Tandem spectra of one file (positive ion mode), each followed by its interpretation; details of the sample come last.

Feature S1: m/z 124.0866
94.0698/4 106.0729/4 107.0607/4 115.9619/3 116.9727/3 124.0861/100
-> Ion C6H10N3+, likely [M+H]+ of C6H9N3; structure open. It comes off at 452 s.

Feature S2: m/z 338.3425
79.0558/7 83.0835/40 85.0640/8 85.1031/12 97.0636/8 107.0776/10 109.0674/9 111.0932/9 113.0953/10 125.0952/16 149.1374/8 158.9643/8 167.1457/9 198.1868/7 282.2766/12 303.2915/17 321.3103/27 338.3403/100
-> Tentative composition C22H44NO+. It comes off at 464 s.

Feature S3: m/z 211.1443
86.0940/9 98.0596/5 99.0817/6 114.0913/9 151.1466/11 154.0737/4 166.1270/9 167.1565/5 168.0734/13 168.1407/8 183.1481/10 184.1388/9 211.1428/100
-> Tentative composition C11H19N2O2+. It comes off at 497 s.

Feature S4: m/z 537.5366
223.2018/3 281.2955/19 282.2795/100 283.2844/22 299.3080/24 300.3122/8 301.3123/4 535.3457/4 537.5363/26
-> [M+H]+ of C34H68N2O2; a weak lead is N-[2-(hexadecanoylamino)ethyl]hexadecanamide, CCCCCCCCCCCCCCCC(=O)NCCNC(=O)CCCCCCCCCCCCCCC or something close to it. Likely class: Fatty Acyls. (p = 0.67). It comes off at 445 s.
Chance of each structure for C34H68N2O2 [M+H]+: 0.67 N-[2-(hexadecanoylamino)ethyl]hexadecanamide, CCCCCCCCCCCCCCCC(=O)NCCNC(=O)CCCCCCCCCCCCCCC; 0.33 other
Peak formulas, by exact mass: 281.2955 = C18H37N2+; 282.2795 = C18H36NO+; 537.5363 = C34H69N2O2+ (precursor)

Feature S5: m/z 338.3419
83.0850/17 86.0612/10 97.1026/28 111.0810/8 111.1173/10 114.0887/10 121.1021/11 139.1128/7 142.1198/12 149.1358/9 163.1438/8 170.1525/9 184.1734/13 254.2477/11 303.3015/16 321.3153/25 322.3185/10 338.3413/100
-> Composition C22H44NO+; not identified further. A better scan would help confirm this. It comes off at 465 s.

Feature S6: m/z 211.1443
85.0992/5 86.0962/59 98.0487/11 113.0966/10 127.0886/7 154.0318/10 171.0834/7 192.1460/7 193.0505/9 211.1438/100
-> Ion C11H19N2O2+, likely [M+H]+ of C11H18N2O2; structure open. (p = 0.73). It comes off at 400 s.
Peak formulas, by exact mass: 86.0962 = C5H12N+; 113.0966 = C7H13O+ loss of C4H6N2O; 211.1438 = C11H19N2O2+ (precursor)

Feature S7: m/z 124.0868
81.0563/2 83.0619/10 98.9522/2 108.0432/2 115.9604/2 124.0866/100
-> Tentative composition C6H10N3+. It comes off at 488 s.

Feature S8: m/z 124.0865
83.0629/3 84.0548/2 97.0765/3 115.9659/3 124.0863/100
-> Composition C6H10N3+; not identified further. It comes off at 466 s.

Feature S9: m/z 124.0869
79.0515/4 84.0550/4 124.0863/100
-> Ion C6H10N3+, likely [M+H]+ of C6H9N3; structure open. A better scan would help confirm this. (p = 0.87). It comes off at 453 s.
Chance of each structure for C6H9N3 [M+H]+: 0.34 2,5-dimethylpyrimidin-4-amine, Cc1ncc(C)c(N)n1; 0.05 3,3'-Iminobispropanenitrile, N#CCCNCCC#N; 0.05 6-amino-2,3,4,5-tetrahydropyridine-3-carbonitrile, N#CC1CCC(N)=NC1; 0.56 other
Peak formulas, by exact mass: 84.0550 = C3H6N3+ loss of C3H4; 124.0863 = C6H10N3+ (precursor)

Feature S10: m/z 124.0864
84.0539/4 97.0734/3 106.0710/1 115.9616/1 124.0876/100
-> Composition C6H10N3+; not identified further. A better scan would help confirm this. It comes off at 485 s.

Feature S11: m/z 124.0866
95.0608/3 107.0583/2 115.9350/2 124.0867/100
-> Composition C6H10N3+; not identified further. A better scan would help confirm this. It comes off at 473 s.

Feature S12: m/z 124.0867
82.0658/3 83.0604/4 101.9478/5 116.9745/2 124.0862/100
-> Composition C6H10N3+; not identified further. (p = 1.00). It comes off at 472 s.
Peak formulas, by exact mass: 82.0658 = C5H8N+ loss of CH2N2; 83.0604 = C4H7N2+ loss of C2H3N; 124.0862 = C6H10N3+ (precursor)

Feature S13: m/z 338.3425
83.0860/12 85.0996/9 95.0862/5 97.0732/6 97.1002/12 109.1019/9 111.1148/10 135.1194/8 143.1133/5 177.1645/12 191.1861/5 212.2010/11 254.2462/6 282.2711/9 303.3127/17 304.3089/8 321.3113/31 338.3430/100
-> Composition C22H44NO+; not identified further. It comes off at 466 s.

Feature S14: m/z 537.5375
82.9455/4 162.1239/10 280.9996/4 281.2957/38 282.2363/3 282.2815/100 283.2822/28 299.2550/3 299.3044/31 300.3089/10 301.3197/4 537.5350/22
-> Composition C34H69N2O2+; not identified further. A better scan would help confirm this. It comes off at 445 s.

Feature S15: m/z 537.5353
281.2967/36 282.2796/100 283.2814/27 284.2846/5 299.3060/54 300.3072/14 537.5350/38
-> [M+H]+ of C34H68N2O2; a weak lead is N-[2-(hexadecanoylamino)ethyl]hexadecanamide, CCCCCCCCCCCCCCCC(=O)NCCNC(=O)CCCCCCCCCCCCCCC or something close to it. Likely class: Fatty Acyls. A better scan would help confirm this. (p = 0.63). It comes off at 447 s.
Chance of each structure for C34H68N2O2 [M+H]+: 0.63 N-[2-(hexadecanoylamino)ethyl]hexadecanamide, CCCCCCCCCCCCCCCC(=O)NCCNC(=O)CCCCCCCCCCCCCCC; 0.37 other
Peak formulas, by exact mass: 282.2796 = C18H36NO+; 299.3060 = C18H39N2O+; 537.5350 = C34H69N2O2+ (precursor)

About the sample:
Source given for the study: Homo sapiens
Acquired on: maXis
Sample: strain: Klebsiella oxytoca MIT 10-5243; medium: tryptic soy broth; extract: SPE, 100% methanol elution; method: C18 reverse phase, positive ESI, maXis Impact HD; setting: aerobic; material: culture supernatant
Title: HMP cultures full set
